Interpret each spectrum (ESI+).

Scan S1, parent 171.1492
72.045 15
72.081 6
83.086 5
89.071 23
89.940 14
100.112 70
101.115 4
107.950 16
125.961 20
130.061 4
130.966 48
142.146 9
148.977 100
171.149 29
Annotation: C9H19N2O+; most likely C9H18N2O as [M+H]+. No structure assigned. Some main peaks are unassigned, so the spectrum may be mixed. Eluted at 0.1 min.

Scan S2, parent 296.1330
85.029 58 C4H5O2+
156.066 86 C7H10NO3+ (C4H12O5 lost)
168.066 68 C8H10NO3+ (C3H12O5 lost)
170.081 75 C8H12NO3+ (C3H10O5 lost)
182.081 57 C9H12NO3+ (C2H10O5 lost)
186.076 61 C8H12NO4+ (C3H10O4 lost)
196.060 37 C9H10NO4+ (C2H12O4 lost)
200.092 45 C9H14NO4+ (C2H8O4 lost)
214.071 49 C9H12NO5+ (C2H10O3 lost)
228.087 36 C10H14NO5+ (CH8O3 lost)
246.097 100 C10H16NO6+ (CH6O2 lost)
264.107 48 C10H18NO7+ (CH4O lost)
278.123 96 C11H20NO7+ (H2O lost)
296.134 42 C11H22NO8+ (precursor)
Annotation: Tentative composition C11H22NO8+. Eluted at 0.4 min.
Chance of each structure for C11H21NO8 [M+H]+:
COC(=O)C1(OC)CC(O)C(N)C(C(O)C(O)CO)O1, p=0.11
N-acetyl-beta-neuraminol, CC(=O)NC1C(O)CC(O)(CO)OC1C(O)C(O)CO, p=0.07
CNC1C(O)CC(OC)(C(=O)O)OC1C(O)C(O)CO (in silico), p=0.05
none of these, p=0.77

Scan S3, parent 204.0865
55.935 11
60.045 13 C2H6NO+ (C6H8O4 lost)
84.045 63 C4H6NO+ (C4H8O4 lost)
105.935 11
126.055 100 C6H8NO2+ (C2H6O3 lost)
127.039 11 C6H7O3+ (C2H7NO2 lost)
128.951 37
138.055 89 C7H8NO2+ (CH6O3 lost)
144.066 30 C6H10NO3+ (C2H4O2 lost)
161.096 12
163.940 50
168.065 10 C8H10NO3+ (2 H2O lost)
181.951 13
186.076 11 C8H12NO4+ (H2O lost)
Annotation: Tentatively N-acetylglucosamine, CC(=O)NC1C(O)OC(CO)C(O)C1O or a related isomer (C8H15NO6, [M+H-H2O]+). Eluted at 0.0 min.
Chance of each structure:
N-acetylglucosamine, CC(=O)NC1C(O)OC(CO)C(O)C1O as [M+H-H2O]+, p=0.19
N-Acetyl-glucopyranosylamine, CC(=O)NC1OC(CO)C(O)C(O)C1O as [M+H-H2O]+, p=0.08
CC1=NC2C(O1)OC(CO)C(O)C2O as [M+H]+, p=0.06
N-Acetyl-D-Mannosamine, CC(=O)NC(C=O)C(O)C(O)C(O)CO as [M+H-H2O]+, p=0.04
none of these, p=0.63

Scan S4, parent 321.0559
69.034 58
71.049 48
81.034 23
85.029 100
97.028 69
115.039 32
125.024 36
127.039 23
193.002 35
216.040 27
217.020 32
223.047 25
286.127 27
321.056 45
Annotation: Low-mass fragments fit 115.039 C5H7O3+, 85.029 C4H5O2+. Eluted at 0.3 min.

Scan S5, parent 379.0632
69.034 11 C4H5O+
71.049 22 C4H7O+
85.029 41 C4H5O2+
97.028 19 C5H5O2+
129.055 8 C6H9O3+
190.031 10
199.036 23 C7H12KO4+ (C5H8O7 lost)
208.041 23
279.056 10
281.071 13
288.060 21
289.068 11 C10H18KO7+ (C2H2O4 lost)
295.033 9
379.063 100 C12H20KO11+ (precursor)
Annotation: Tentative composition C12H20KO11+. Another ion of the same compound would help confirm this. Eluted at 0.3 min.

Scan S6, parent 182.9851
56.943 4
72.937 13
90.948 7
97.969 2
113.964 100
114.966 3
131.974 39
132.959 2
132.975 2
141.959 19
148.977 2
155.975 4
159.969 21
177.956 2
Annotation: Reads as inorganic or metal-containing ion. Eluted at 0.1 min.

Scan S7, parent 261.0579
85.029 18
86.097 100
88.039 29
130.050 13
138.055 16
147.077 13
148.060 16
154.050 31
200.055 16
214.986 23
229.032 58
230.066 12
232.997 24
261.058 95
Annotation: Neutral losses: CH4O to 229.032. Low-mass fragments fit 130.050 C5H8NO3+, 88.039 C3H6NO2+, 85.029 C4H5O2+. Eluted at 0.4 min.

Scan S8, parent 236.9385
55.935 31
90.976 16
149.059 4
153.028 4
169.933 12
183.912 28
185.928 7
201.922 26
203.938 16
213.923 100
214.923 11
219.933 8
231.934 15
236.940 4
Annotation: Reads as inorganic or metal-containing ion. Eluted at 0.1 min.

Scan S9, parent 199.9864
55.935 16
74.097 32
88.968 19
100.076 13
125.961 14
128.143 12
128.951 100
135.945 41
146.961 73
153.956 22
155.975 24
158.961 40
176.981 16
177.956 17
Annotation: Reads as inorganic or metal-containing ion. Eluted at 0.1 min.

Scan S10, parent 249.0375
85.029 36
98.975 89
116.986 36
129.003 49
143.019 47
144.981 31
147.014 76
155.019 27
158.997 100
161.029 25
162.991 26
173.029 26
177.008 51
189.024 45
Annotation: Low-mass fragments fit 85.029 C4H5O2+. Eluted at 0.3 min.

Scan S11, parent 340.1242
69.034 20 C4H5O+
71.013 29 C3H3O2+
71.049 12 C4H7O+
83.049 28 C5H7O+
85.029 100 C4H5O2+
97.028 34 C5H5O2+
111.044 23 C6H7O2+
117.018 18 C4H5O4+
127.039 23 C6H7O3+
130.050 20
145.050 15 C6H9O4+ (C6H13NO6 lost)
157.050 43 C7H9O4+ (C5H13NO6 lost)
171.065 74 C8H11O4+ (C4H11NO6 lost)
175.060 17 C7H11O5+ (C5H11NO5 lost)
Annotation: C12H22NO10+; most likely C12H18O10 as [M+NH4]+. No structure assigned. Eluted at 0.3 min.
Chance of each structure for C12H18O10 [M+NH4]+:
Lepidimoic acid, CC1OC(O)C(OC2OC(C(=O)O)=CC(O)C2O)C(O)C1O, p=0.17
CC(O)C(O)C(O)C(C=O)OC1OC(C(=O)O)=CC(O)C1O, p=0.03
none of these, p=0.80

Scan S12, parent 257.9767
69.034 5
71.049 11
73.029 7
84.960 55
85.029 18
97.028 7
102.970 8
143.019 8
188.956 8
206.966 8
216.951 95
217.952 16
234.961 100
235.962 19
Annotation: Reads as inorganic or metal-containing ion. Eluted at 0.3 min.

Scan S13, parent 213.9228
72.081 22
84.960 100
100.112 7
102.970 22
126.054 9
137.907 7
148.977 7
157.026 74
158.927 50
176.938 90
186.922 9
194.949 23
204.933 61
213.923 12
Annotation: Reads as inorganic or metal-containing ion. Eluted at 0.1 min.

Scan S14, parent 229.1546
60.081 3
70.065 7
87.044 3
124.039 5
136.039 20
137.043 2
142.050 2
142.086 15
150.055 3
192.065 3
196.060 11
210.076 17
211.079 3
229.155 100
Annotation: Tentative composition C11H21N2O3+. This scan alone may not settle the call. Eluted at 0.4 min.

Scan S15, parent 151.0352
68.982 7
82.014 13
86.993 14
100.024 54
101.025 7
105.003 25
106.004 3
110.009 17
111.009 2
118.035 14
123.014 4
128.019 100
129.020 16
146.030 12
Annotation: Probably not a sample metabolite as such: magnesium adduct ion, MgC5H7N2O2+. Eluted at 0.2 min.

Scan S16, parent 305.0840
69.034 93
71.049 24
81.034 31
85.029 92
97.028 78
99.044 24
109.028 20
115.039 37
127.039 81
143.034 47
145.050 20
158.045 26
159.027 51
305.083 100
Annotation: Neutral losses: C6H10O4 to 159.027. Low-mass fragments fit 115.039 C5H7O3+, 85.029 C4H5O2+. Eluted at 0.3 min.

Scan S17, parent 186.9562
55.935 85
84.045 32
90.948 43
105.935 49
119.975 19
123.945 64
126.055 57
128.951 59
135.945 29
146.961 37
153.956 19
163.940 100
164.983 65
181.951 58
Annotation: Reads as inorganic or metal-containing ion. Eluted at 0.1 min.

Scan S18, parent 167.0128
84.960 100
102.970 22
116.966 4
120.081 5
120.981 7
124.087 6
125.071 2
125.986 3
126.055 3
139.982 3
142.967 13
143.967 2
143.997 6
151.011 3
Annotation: Probably not a sample metabolite as such: calcium adduct ion, CaC5H7N2O2+. Eluted at 0.1 min.

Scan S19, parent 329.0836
71.049 10 C4H7O+
85.029 17 C4H5O2+
97.029 4 C5H5O2+
129.054 11 C6H9O3+
135.042 15 C6H8NaO2+ (C6H10O7 lost)
151.000 5 C5H4NaO4+ (C7H14O5 lost)
183.026 3 C6H8NaO5+ (C6H10O4 lost)
238.069 4
293.063 22
294.065 3
296.073 4
298.089 5
310.089 7
329.084 100 C12H18NaO9+ (precursor)
Annotation: Tentative composition C12H18NaO9+. Eluted at 0.4 min.

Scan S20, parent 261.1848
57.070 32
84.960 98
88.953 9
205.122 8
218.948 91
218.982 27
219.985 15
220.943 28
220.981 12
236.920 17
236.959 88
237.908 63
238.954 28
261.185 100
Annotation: Tentative composition C17H25O2+. This scan alone may not settle the call. Some main peaks are unassigned, so the spectrum may be mixed. Eluted at 0.2 min.

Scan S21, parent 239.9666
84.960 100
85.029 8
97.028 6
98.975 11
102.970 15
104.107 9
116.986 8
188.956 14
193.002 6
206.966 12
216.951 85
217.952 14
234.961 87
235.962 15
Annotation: Reads as inorganic or metal-containing ion. Eluted at 0.3 min.

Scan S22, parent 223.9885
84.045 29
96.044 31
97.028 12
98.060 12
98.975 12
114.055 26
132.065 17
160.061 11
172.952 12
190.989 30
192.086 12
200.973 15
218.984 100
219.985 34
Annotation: Not annotated. Eluted at 0.2 min.

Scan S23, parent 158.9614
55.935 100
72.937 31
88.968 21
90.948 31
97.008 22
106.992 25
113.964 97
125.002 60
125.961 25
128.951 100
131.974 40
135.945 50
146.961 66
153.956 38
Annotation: Reads as inorganic or metal-containing ion. Eluted at 0.1 min.

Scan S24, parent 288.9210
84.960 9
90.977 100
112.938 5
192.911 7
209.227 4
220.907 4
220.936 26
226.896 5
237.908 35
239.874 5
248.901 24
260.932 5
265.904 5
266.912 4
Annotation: Reads as inorganic or metal-containing ion. Eluted at 0.1 min.

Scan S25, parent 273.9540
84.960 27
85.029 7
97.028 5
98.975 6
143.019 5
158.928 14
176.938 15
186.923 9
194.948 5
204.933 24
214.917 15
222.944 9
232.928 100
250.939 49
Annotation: Reads as inorganic or metal-containing ion. Eluted at 0.2 min.

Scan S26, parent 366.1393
85.028 30 C4H5O2+
97.028 100 C5H5O2+
127.039 49 C6H7O3+
180.065 27 C9H10NO3+ (C5H14O7 lost)
198.076 28 C9H12NO4+ (C5H12O6 lost)
226.071 40
238.071 29 C11H12NO5+ (C3H12O5 lost)
256.081 49 C11H14NO6+ (C3H10O4 lost)
258.097 52 C11H16NO6+ (C3H8O4 lost)
288.107 46 C12H18NO7+ (C2H6O3 lost)
316.102 56 C13H18NO8+ (CH6O2 lost)
334.113 29 C13H20NO9+ (CH4O lost)
348.129 27 C14H22NO9+ (H2O lost)
366.141 55 C14H24NO10+ (precursor)
Annotation: C14H24NO10+; most likely C14H23NO10 as [M+H]+. No structure assigned. Eluted at 0.4 min.

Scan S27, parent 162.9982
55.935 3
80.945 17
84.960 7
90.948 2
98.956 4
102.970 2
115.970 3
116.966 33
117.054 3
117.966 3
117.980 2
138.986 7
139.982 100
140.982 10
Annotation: Reads as inorganic or metal-containing ion. Eluted at 0.1 min.

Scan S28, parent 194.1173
58.066 17 C3H8N+ (C8H8O2 lost)
107.049 3 C7H7O+ (C4H9NO lost)
135.044 52 C8H7O2+ (C3H9N lost)
136.048 5
141.970 2
142.978 3
145.028 3
153.027 4
170.914 3
170.972 4
171.038 4
177.055 4
188.924 9
194.117 100 C11H16NO2+ (precursor)
Annotation: The ion is C11H16NO2+. This scan alone may not settle the call. Eluted at 0.0 min.
Chance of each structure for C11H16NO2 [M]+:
(4-carboxyphenyl)methyl-trimethylazanium, C[N+](C)(C)Cc1ccc(C(=O)O)cc1, p=0.30
(3-carboxyphenyl)methyl-trimethylazanium, C[N+](C)(C)Cc1cccc(C(=O)O)c1, p=0.03
none of these, p=0.67

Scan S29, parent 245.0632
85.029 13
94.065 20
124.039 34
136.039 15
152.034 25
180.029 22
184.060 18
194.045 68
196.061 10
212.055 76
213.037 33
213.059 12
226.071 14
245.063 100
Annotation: Neutral losses: CH4O to 213.037. Low-mass fragments fit 94.065 C6H8N+, 85.029 C4H5O2+. Eluted at 0.4 min.

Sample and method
Organism: Mus musculus
Instrument: Q Exactive
Preparation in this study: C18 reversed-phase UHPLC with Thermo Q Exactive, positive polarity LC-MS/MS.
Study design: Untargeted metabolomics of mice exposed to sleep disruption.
Treatment: sleep disruption (group not specified)
Method: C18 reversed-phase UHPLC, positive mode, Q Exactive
Strain: C57BL/6N
Dataset: ONR MouseStudy
